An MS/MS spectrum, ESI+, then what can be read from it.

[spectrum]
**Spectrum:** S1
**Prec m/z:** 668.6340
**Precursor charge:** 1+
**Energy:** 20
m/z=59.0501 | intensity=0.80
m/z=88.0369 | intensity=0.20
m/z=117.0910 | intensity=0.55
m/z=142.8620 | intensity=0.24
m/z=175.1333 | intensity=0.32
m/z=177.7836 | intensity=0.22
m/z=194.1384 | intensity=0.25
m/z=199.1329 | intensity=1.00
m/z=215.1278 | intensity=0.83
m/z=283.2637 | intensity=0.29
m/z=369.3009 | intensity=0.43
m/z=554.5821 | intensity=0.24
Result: Best ion formula, uncertain: C45H82NO2+. A better scan would help confirm this. Some main peaks are unassigned, so the spectrum may be mixed. RT = 22.8 min

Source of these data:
Species: Homo sapiens
Instrument: Thermo Q Exactive Plus Orbitrap
Study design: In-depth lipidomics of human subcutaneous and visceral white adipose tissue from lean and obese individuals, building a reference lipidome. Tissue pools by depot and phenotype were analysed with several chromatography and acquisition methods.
Material: adipose tissue
Clinical group: obese
This injection: depot location: Subcutaneous
Data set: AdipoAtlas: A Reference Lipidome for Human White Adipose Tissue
